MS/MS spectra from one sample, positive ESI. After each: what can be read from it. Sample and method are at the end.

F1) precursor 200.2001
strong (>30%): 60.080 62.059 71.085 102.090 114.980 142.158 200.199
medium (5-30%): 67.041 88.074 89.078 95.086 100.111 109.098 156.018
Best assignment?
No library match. No formula scored well. Retention time: 1136 s.

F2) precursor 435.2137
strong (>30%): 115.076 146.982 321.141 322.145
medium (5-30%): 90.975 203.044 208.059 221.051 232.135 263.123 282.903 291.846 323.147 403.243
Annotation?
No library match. No formula scored well. Mass differences fit C8H13NO5 to 232.135. Retention time: 1144 s.

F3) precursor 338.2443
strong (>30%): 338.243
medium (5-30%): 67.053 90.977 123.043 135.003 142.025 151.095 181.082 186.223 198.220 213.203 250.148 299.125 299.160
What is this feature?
Tentative composition C18H37KNO2+. Another ion of the same compound would help confirm this. Retention time: 1139 s.

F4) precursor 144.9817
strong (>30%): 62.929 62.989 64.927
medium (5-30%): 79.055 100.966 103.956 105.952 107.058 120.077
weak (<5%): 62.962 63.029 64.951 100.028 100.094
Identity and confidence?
Reads as inorganic or metal-containing ion. Estimated probability 0.80. Retention time: 1128 s.

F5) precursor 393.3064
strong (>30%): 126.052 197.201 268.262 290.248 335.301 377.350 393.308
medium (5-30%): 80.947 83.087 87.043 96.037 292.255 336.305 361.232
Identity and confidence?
Tentatively Myristamidopropyl betaine, CCCCCCCCCCCCCC(=O)NCCC[N+](C)(C)CC(=O)[O-] or a related isomer (C21H42N2O3, [M+Na]+). This scan alone may not settle the call. Estimated probability 0.62. Retention time: 1130 s.
Chance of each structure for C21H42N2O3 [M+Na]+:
- Myristamidopropyl betaine, CCCCCCCCCCCCCC(=O)NCCC[N+](C)(C)CC(=O)[O-]: 62%
- something else: 38%
Peak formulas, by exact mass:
- 87.043 C4H7O2+
- 126.052 C4H9NNaO2+
- 197.201 C12H25N2+
- 268.262 C17H34NO+
- 290.248 C19H32NO+
- 335.301 C19H40N2NaO+ (loss of C2H2O2)
- 393.308 C21H42N2NaO3+ precursor

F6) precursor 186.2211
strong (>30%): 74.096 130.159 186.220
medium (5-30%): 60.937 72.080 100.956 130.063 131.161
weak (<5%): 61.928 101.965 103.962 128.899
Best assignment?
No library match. No formula scored well. Mass differences fit C4H8 to 130.159. Retention time: 1141 s.

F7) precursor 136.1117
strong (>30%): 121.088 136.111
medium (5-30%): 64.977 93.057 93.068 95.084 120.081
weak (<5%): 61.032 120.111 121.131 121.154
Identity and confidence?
[M]+ of C9H14N; best candidate, uncertain: Trimethylphenylammonium, C[N+](C)(C)c1ccccc1. This scan alone may not settle the call. Estimated probability 0.55. Retention time: 1138 s.
Chance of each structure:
- Trimethylphenylammonium, C[N+](C)(C)c1ccccc1 as [M]+: 55%
- N,N,4-trimethylaniline, Cc1ccc(N(C)C)cc1 as [M+H]+: 9%
- something else: 36%
Peak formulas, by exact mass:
- 93.057 C6H7N+•
- 120.081 C8H10N+ (loss of CH4)
- 121.088 C8H11N+•
- 136.111 C9H14N+ precursor

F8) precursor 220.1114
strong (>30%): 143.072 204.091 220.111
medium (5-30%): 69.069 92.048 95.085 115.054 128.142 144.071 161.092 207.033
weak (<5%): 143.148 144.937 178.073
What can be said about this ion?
Tentatively N-Phenyl-2-naphthylamine, c1ccc(Nc2ccc3ccccc3c2)cc1 or a related isomer (C16H13N, [M+H]+). Class: Naphthalenes. Estimated probability 0.61. Retention time: 1133 s.
Chance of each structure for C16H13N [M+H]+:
- N-Phenyl-2-naphthylamine, c1ccc(Nc2ccc3ccccc3c2)cc1: 44%
- N-Phenyl-1-naphthylamine, c1ccc(Nc2cccc3ccccc23)cc1: 30%
- something else: 26%
Peak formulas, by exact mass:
- 115.054 C9H7+
- 143.072 C10H9N+•
- 220.111 C16H14N+ precursor

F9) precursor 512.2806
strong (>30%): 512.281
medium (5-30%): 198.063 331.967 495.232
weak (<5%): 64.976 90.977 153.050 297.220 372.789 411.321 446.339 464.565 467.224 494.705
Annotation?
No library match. No formula scored well. Mass differences fit C2H7N to 467.224. Retention time: 1130 s.

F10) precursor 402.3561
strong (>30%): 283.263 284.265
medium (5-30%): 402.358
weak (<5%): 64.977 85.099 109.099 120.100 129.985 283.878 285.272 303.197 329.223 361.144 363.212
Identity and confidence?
Tentatively 2-hexadecanoyloxyethyl-bis(2-hydroxyethyl)-methylazanium, CCCCCCCCCCCCCCCC(=O)OCC[N+](C)(CCO)CCO or a related isomer (C23H48NO4, [M]+). This scan alone may not settle the call. Estimated probability 0.64. Retention time: 1138 s.
Chance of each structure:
- 2-hexadecanoyloxyethyl-bis(2-hydroxyethyl)-methylazanium, CCCCCCCCCCCCCCCC(=O)OCC[N+](C)(CCO)CCO as [M]+: 64%
- 2-[2-[2-(methylamino)ethoxy]ethoxy]ethyl hexadecanoate, CCCCCCCCCCCCCCCC(=O)OCCOCCOCCNC as [M+H]+: 3%
- something else: 33%
Peak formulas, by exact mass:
- 283.263 C18H35O2+
- 402.358 C23H48NO4+ precursor

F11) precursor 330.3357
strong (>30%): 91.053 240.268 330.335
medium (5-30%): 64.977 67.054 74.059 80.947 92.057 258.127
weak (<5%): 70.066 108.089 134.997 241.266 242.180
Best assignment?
Tentative composition C20H44NO2+. Retention time: 1131 s.

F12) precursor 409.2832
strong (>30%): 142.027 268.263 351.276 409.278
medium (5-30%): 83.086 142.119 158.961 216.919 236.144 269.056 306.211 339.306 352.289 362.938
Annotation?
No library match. No formula scored well. Mass differences fit C2H8NO4P to 268.263. Retention time: 1133 s.

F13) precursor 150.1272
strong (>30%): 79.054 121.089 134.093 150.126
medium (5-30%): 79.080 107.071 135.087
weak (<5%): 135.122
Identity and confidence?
Tentative composition C10H16N+. This scan alone may not settle the call. Retention time: 1134 s.

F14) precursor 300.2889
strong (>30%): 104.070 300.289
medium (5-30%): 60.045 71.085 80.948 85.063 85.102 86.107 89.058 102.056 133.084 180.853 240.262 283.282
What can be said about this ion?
Likely formula C18H37NO2 ([M+H]+, ion C18H38NO2+). Estimated probability 0.81. Retention time: 1139 s.
Peak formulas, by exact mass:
- 60.045 C2H6NO+
- 71.085 C5H11+
- 102.056 C4H8NO2+
- 104.070 C4H10NO2+
- 300.289 C18H38NO2+ precursor

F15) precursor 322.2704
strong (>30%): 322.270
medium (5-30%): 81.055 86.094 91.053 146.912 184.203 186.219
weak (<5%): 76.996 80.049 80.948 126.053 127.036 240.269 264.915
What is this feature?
Tentative composition C18H37NNaO2+. Another ion of the same compound would help confirm this. Retention time: 1136 s.

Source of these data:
Source: Homo sapiens
Acquired on: 6540 Q-TOF LC/MS
Preparation in this study: Intracellular metabolites extracted with cold acetonitrile/water and methanol:ACN:water; HSS T3 C18 reversed-phase UPLC, Agilent 6540 Q-TOF, positive mode, data-dependent MS/MS.
Treatment: IL-12/IL-18 plus anti-CD3/CD28
Time: 16 h
Material: MAIT cells (CD161+ TCR Va7.2+), intracellular extract
Data set: Metabolomics Workbench ST001653 - GNPS Mucosal-Associated-Invariant-T (MAIT) cells stimulated with IL-12/IL-12, anti-CD3/CD28 or both for 16 hours
